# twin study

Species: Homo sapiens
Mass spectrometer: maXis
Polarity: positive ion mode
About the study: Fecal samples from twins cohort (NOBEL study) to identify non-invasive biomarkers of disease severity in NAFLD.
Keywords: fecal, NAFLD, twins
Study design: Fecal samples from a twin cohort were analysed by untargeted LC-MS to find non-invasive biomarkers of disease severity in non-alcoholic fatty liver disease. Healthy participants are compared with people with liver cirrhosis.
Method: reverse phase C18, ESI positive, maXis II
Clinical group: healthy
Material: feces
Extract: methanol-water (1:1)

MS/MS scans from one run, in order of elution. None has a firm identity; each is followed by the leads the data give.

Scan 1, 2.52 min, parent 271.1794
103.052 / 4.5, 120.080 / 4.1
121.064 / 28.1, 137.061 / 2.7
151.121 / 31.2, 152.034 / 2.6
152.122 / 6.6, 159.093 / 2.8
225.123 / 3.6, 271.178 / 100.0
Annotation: Tentative composition C17H23N2O+. A better scan would help confirm this.

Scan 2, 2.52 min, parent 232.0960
82.065 / 9.3 C5H8N+, 95.073 / 11.3
121.025 / 9.6, 131.085 / 14.6 C10H11+
138.054 / 100.0 C7H8NO2+ (loss of C6H6O), 157.134 / 11.3
169.066 / 11.3, 171.095 / 10.3
210.154 / 11.6, 232.096 / 44.2 C13H14NO3+ (precursor)
Annotation: Tentative composition C13H14NO3+. Estimated probability 0.61.

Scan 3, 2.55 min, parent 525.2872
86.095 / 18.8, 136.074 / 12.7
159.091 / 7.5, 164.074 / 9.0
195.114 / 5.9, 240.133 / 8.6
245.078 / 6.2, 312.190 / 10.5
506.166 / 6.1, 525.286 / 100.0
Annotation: Not annotated.

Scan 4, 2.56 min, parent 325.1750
126.092 / 9.9, 136.074 / 20.1 C8H10NO+
164.069 / 66.3 C9H10NO2+, 165.073 / 6.2
182.080 / 100.0 C9H12NO3+, 183.083 / 6.6
Annotation: C16H25N2O5+; most likely C16H24N2O5 as [M+H]+. No structure assigned. A better scan would help confirm this. Estimated probability 0.73.

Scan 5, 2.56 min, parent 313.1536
103.053 / 12.0 C8H7+, 120.080 / 100.0 C8H10N+
126.090 / 12.2 C7H12NO+, 139.052 / 6.3
149.059 / 7.0 C9H9O2+, 166.084 / 7.5
201.135 / 7.5, 241.091 / 6.3
249.143 / 6.6, 267.151 / 7.2
Annotation: [M+H]+ of C18H20N2O3; a weak lead is Phe-Phe, NC(Cc1ccccc1)C(=O)NC(Cc1ccccc1)C(=O)O or something close to it. Class: Carboxylic acids and derivatives. Estimated probability 0.56.
Possible structures for C18H20N2O3 [M+H]+ (probability): 0.56 Phe-Phe, NC(Cc1ccccc1)C(=O)NC(Cc1ccccc1)C(=O)O; 0.03 Cc1ccc(NC(=O)NC(Cc2ccccc2)C(=O)O)cc1C; 0.41 not listed

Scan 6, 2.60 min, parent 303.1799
115.074 / 27.3 C6H11O2+, 159.116 / 28.9 C12H15+
163.111 / 7.5 C11H15O+, 203.143 / 100.0 C14H19O+
204.148 / 15.2, 221.154 / 36.1
231.137 / 12.7 C15H19O2+ (loss of H8O4), 249.147 / 10.5 C15H21O3+ (loss of 3 H2O)
267.159 / 10.7 C15H23O4+ (loss of 2 H2O), 301.159 / 7.0
Annotation: C15H27O6+; most likely C15H26O6 as [M+H]+. No structure assigned. Estimated probability 0.72.

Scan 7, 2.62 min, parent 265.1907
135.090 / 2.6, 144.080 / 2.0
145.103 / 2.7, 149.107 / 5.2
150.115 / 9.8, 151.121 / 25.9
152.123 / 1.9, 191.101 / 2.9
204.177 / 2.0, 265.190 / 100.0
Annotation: Tentative composition C15H25N2O2+.

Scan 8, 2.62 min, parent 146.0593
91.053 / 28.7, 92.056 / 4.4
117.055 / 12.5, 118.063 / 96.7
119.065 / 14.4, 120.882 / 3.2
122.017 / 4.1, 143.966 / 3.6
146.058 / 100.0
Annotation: Tentative composition C9H8NO+. A better scan would help confirm this.

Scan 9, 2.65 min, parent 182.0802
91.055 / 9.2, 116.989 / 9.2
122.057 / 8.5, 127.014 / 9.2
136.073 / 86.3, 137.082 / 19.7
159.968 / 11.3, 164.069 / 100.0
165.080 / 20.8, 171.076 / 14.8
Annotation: Composition C9H12NO3+; not identified further. A better scan would help confirm this.

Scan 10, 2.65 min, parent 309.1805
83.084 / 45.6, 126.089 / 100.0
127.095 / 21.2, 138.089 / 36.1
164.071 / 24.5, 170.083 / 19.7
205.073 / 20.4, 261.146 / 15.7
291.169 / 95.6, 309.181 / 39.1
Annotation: C16H25N2O4+; most likely C16H24N2O4 as [M+H]+. No structure assigned. Some main peaks are unassigned, so the spectrum may be mixed.

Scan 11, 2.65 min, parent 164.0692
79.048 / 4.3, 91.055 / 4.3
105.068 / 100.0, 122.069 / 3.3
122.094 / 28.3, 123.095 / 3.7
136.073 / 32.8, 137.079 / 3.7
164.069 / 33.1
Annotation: Composition C9H10NO2+; not identified further. A better scan would help confirm this. Some main peaks are unassigned, so the spectrum may be mixed.

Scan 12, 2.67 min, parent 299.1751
91.053 / 4.8 C7H7+, 135.091 / 5.1 C8H11N2+
149.103 / 7.4, 150.113 / 19.8 C9H14N2+•
151.122 / 32.2 C9H15N2+, 163.123 / 18.5
164.133 / 6.4, 207.114 / 7.0
208.114 / 8.0, 299.176 / 100.0 C18H23N2O2+ (precursor)
Annotation: Tentative composition C18H23N2O2+. Estimated probability 0.53.

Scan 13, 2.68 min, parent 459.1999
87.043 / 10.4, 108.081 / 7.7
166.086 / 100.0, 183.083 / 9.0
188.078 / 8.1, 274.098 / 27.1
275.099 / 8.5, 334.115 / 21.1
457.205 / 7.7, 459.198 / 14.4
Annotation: Low-mass fragments fit 108.081 C7H10N+, 87.043 C4H7O2+.

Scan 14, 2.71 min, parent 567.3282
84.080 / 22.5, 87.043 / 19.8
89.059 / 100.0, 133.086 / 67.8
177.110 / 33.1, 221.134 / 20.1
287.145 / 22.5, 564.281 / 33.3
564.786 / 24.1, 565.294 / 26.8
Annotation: Low-mass fragments fit 133.086 C6H13O3+, 89.059 C4H9O2+, 87.043 C4H7O2+, 84.080 C5H10N+. Possible markers: 133.086 (polyethylene glycol unit), 89.059 (polyethylene glycol unit), 84.080 (lysine or pipecolate immonium).

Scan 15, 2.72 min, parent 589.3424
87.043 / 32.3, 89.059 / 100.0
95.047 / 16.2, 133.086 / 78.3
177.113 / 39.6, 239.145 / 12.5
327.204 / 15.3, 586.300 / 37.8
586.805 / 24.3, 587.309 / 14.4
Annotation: Low-mass fragments fit 133.086 C6H13O3+, 89.059 C4H9O2+, 87.043 C4H7O2+. Possible markers: 133.086 (polyethylene glycol unit), 89.059 (polyethylene glycol unit).

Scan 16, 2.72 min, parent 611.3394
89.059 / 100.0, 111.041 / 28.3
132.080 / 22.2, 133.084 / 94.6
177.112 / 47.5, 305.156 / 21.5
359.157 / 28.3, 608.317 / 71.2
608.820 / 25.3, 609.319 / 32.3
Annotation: Low-mass fragments fit 132.080 C9H10N+, 89.059 C4H9O2+. Possible markers: 89.059 (polyethylene glycol unit).

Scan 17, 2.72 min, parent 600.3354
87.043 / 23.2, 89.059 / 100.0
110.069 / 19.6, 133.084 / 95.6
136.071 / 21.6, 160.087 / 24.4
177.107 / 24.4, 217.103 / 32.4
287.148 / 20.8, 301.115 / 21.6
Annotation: Low-mass fragments fit 89.059 C4H9O2+, 87.043 C4H7O2+. Possible markers: 89.059 (polyethylene glycol unit).

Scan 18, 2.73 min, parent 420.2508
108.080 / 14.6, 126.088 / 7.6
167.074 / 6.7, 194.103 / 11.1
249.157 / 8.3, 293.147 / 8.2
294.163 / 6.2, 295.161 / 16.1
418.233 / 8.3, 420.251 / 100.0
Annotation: Low-mass fragments fit 108.080 C7H10N+.

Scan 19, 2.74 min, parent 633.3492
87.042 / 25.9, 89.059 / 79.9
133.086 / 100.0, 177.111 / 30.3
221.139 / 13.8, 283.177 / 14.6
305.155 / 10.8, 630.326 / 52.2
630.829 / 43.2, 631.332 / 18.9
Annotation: Low-mass fragments fit 133.086 C6H13O3+, 89.059 C4H9O2+. Possible markers: 133.086 (polyethylene glycol unit), 89.059 (polyethylene glycol unit).

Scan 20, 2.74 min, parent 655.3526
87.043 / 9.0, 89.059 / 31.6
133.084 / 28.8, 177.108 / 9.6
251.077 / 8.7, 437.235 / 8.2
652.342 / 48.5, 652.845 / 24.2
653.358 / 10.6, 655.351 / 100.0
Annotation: Low-mass fragments fit 89.059 C4H9O2+, 87.043 C4H7O2+. Possible markers: 89.059 (polyethylene glycol unit).

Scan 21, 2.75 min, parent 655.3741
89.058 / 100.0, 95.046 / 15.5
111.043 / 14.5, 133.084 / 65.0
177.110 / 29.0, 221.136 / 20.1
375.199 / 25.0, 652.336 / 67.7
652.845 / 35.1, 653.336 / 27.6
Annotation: Low-mass fragments fit 89.058 C4H9O2+. Possible markers: 89.058 (polyethylene glycol unit).

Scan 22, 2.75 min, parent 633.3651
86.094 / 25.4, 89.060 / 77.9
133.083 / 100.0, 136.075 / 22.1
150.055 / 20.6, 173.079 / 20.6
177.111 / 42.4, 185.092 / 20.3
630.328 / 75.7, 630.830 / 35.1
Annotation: Low-mass fragments fit 136.075 C8H10NO+, 89.060 C4H9O2+. Possible markers: 136.075 (tyrosine immonium), 89.060 (polyethylene glycol unit).

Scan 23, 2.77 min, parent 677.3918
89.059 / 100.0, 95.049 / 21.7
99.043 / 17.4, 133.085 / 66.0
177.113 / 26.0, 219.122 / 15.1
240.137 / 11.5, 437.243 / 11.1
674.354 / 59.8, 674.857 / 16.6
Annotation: Low-mass fragments fit 95.049 C6H7O+, 89.059 C4H9O2+. Possible markers: 89.059 (polyethylene glycol unit).

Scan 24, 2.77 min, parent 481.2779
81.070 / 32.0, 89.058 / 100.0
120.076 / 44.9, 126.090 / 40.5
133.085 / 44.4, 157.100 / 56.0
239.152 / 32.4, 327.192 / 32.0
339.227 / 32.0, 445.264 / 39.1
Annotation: Tentative composition C26H41O8+. A better scan would help confirm this. Some main peaks are unassigned, so the spectrum may be mixed.

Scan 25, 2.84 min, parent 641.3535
126.090 / 21.2 C7H12NO+, 136.074 / 14.3 C8H10NO+
150.091 / 47.1 C9H12NO+, 168.101 / 48.3 C9H14NO2+
178.086 / 22.4 C10H12NO2+, 196.096 / 16.4 C10H14NO3+
275.176 / 13.5, 303.167 / 15.3 C17H23N2O3+
321.180 / 100.0 C17H25N2O4+, 322.180 / 26.0
Annotation: Tentative composition C34H49N4O8+. Another ion of the same compound would help confirm this. Estimated probability 0.74.

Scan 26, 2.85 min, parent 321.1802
108.080 / 16.5 C7H10N+, 126.090 / 14.9 C7H12NO+
150.090 / 19.9 C9H12NO+, 168.101 / 100.0 C9H14NO2+
178.085 / 51.4 C10H12NO2+, 196.096 / 56.1 C10H14NO3+
275.174 / 45.2 C16H23N2O2+ (loss of CH2O2), 293.186 / 32.3
303.170 / 73.5, 321.180 / 50.2 C17H25N2O4+ (precursor)
Annotation: C17H25N2O4+; most likely C17H24N2O4 as [M+H]+. No structure assigned. Estimated probability 0.89.

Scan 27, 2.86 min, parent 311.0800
92.048 / 10.3, 108.043 / 26.4 C6H6NO+
154.062 / 8.7 C8H10O3+•, 155.067 / 8.5
156.010 / 27.8 C6H6NO2S+ from *S(=O)(=O)c1ccc(N)cc1, 156.076 / 71.3 C6H10N3O2+ from *Nc1cc(OC)nc(OC)n1
157.014 / 7.7, 218.024 / 7.0
245.105 / 11.7, 311.080 / 100.0 C12H15N4O4S+ (precursor)
Annotation: [M+H]+ of C12H14N4O4S, probably Sulfadimethoxine, COc1cc(NS(=O)(=O)c2ccc(N)cc2)nc(OC)n1. Class: Benzene and substituted derivatives. Estimated probability 0.76.
Possible structures for C12H14N4O4S [M+H]+ (probability): 0.76 Sulfadimethoxine, COc1cc(NS(=O)(=O)c2ccc(N)cc2)nc(OC)n1; 0.09 sulphamoprine, COc1cc(OC)nc(NS(=O)(=O)c2ccc(N)cc2)n1; 0.05 Sulfadoxine, COc1ncnc(NS(=O)(=O)c2ccc(N)cc2)c1OC; 0.10 not listed

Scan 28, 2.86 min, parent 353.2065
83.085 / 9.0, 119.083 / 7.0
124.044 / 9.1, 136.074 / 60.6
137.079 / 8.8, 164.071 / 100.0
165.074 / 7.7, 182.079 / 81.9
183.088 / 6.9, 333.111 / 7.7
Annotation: Tentative composition C18H29N2O5+. A better scan would help confirm this.

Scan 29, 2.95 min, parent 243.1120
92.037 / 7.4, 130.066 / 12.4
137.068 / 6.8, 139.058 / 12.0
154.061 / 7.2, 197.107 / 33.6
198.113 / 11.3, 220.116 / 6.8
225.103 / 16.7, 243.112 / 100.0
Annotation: Composition C14H15N2O2+; not identified further.

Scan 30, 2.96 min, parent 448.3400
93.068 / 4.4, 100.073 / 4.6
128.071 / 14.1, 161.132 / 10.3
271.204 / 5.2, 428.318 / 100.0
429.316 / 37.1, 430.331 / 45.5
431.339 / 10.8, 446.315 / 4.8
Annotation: Composition C27H46NO4+; not identified further.

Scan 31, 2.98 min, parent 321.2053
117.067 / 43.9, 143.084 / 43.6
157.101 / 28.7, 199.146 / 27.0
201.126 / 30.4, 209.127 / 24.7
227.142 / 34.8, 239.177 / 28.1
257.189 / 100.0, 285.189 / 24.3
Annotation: Composition C19H29O4+; not identified further. Some main peaks are unassigned, so the spectrum may be mixed.

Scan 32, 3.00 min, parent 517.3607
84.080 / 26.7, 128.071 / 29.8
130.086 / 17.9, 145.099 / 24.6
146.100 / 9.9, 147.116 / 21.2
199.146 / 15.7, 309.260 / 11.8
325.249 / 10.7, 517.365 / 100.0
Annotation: Low-mass fragments fit 147.116 C11H15+, 130.086 C6H12NO2+, 84.080 C5H10N+. Possible markers: 84.080 (lysine or pipecolate immonium).

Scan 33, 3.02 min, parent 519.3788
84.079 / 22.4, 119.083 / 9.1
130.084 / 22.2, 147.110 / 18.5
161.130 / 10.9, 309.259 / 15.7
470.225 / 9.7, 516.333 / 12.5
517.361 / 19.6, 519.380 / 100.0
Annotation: No confident match or formula.

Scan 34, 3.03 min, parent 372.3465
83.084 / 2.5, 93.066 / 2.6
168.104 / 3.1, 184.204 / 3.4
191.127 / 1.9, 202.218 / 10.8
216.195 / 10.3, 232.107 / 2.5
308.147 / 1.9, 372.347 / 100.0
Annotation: Tentative composition C22H46NO3+.
